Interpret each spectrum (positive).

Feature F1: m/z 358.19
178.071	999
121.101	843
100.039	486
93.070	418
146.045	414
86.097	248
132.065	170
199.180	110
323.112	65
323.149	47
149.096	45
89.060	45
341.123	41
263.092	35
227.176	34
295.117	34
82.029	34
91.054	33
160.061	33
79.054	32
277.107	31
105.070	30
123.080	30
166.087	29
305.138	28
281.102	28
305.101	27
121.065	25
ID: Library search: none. No confident formula. Fragments with one fitting formula: 146.045 C5H8NO4+, 132.065 C5H10NO3+, 121.101 C9H13+, 100.039 C4H6NO2+, 93.070 C7H9+, 86.097 C5H12N+. Commonly read as 86.097 (leucine or isoleucine immonium), though other structures fit. RT 4.9 min.

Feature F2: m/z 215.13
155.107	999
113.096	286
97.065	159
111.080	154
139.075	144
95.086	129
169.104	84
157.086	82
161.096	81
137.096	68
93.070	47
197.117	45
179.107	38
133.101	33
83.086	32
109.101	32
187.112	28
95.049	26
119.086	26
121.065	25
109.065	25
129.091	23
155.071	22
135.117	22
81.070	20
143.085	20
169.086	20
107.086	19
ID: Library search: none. No confident formula. Fragments with one fitting formula: 137.096 C9H13O+, 95.086 C7H11+. RT 4.9 min.

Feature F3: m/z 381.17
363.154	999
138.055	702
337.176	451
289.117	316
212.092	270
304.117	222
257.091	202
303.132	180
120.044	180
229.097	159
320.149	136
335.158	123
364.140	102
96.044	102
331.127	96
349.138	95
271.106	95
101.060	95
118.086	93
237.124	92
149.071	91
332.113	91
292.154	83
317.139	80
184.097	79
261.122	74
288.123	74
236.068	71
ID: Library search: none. No confident formula. Fragments with one fitting formula: 138.055 C7H8NO2+, 118.086 C5H12NO2+, 101.060 C5H9O2+, 96.044 C5H6NO+. RT 4.9 min.

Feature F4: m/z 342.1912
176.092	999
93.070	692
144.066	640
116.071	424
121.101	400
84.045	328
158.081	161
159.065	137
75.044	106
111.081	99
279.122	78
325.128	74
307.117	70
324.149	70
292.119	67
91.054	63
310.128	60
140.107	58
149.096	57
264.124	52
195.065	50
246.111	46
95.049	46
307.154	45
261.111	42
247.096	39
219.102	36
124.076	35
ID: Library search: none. No confident formula. Fragments with one fitting formula: 159.065 C7H11O4+, 158.081 C7H12NO3+, 149.096 C10H13O+, 144.066 C6H10NO3+, 140.107 C8H14NO+, 121.101 C9H13+, 116.071 C5H10NO2+, 111.081 C7H11O+, 93.070 C7H9+, 91.054 C7H7+, 84.045 C4H6NO+, 75.044 C3H7O2+. Commonly read as 84.045 (glutamate or glutamine fragment), though other structures fit. RT 5.0 min.

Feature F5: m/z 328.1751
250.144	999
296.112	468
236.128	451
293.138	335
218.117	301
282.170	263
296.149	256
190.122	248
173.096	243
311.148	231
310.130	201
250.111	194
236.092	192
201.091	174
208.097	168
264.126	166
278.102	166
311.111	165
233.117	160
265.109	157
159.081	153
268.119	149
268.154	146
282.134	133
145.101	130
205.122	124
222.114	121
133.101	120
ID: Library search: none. No confident formula. Fragments with one fitting formula: 133.101 C10H13+. RT 5.1 min.

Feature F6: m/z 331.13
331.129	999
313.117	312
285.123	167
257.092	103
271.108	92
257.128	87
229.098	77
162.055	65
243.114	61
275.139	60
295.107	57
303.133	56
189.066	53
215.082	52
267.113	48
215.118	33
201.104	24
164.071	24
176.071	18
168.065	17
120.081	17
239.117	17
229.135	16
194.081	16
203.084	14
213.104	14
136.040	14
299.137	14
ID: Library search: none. No confident formula. Fragments with one fitting formula: 168.065 C8H10NO3+, 120.081 C8H10N+. RT 5.0 min.

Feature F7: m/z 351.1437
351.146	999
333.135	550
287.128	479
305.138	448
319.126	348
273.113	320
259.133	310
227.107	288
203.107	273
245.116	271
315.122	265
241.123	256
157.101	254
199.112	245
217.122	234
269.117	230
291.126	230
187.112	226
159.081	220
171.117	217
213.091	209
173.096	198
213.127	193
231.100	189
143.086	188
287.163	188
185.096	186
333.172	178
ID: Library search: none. No confident formula. Fragments with one fitting formula: 171.117 C13H15+, 143.086 C11H11+. RT 5.0 min.

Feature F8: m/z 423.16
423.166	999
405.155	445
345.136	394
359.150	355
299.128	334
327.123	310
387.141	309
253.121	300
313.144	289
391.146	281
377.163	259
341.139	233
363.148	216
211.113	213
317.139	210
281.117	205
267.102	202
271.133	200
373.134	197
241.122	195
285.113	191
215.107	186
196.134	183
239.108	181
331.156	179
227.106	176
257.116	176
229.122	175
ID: Reads as calcium adduct ion (CaC16H33NO7S+). Confidence 0.82. RT 5.1 min.

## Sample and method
Source given for the study: environmental samples
Acquired on: Q Exactive
Study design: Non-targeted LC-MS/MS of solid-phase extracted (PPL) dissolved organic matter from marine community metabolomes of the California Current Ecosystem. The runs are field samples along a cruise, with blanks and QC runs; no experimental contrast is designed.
This injection: material: seawater dissolved organic matter; latitude and longitude as deposited: 34.85 N, 121.42 W; method: C18 reverse phase, positive ESI, Q Exactive; extract: PPL solid-phase extraction, methanol elution
Data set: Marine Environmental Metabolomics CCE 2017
